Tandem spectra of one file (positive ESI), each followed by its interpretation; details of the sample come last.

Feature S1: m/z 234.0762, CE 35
86.953(1)
89.051(1)
112.073(14) [C4H11NNaO+ (C3H6O3S lost)]
144.993(100) [C3H6NaO3S+ (C4H11NO lost)]
155.070(4)
163.004(4) [C3H8NaO4S+ (C4H9N lost)]
168.064(2)
173.081(7)
217.107(6)
234.076(33) [precursor]
Which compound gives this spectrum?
[M+Na]+ of C7H17NO4S; best candidate, uncertain: C[N+](C)(CCO)CCCS(=O)(=O)[O-]. (p = 0.59). Eluted at 2.2 min.
Possible structures for C7H17NO4S [M+Na]+ (probability): C[N+](C)(CCO)CCCS(=O)(=O)[O-] 59%; none of these 41%

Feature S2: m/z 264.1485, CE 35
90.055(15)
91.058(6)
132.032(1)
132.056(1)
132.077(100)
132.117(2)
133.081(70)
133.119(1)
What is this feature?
The ion is C8H19N6O4+. The selected precursor is its M+1 isotope peak. (p = 0.98). Eluted at 7.4 min.

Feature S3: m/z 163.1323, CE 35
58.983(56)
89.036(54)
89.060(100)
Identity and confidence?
Likely formula C8H18O3 ([M+H]+, ion C8H19O3+). Eluted at 24.8 min.

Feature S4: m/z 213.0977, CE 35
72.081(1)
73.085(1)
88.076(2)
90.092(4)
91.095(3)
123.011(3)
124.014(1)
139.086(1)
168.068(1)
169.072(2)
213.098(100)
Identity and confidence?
The ion is C7H18NO4S+. The selected precursor is its M+1 isotope peak. (p = 0.98). Eluted at 25.4 min.

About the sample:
Organism: Mus musculus
Instrument: Thermo Q Exactive Orbitrap
Preparation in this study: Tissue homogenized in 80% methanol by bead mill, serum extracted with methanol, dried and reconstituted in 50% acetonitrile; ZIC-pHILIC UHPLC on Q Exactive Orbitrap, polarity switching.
Time: embryonic day 18
Material: fetal brain
Treatment: 13C-glucose infusion of dam for 3 hours
Health: normal pregnancy (euglycemic)
Genotype: wild type dam
Data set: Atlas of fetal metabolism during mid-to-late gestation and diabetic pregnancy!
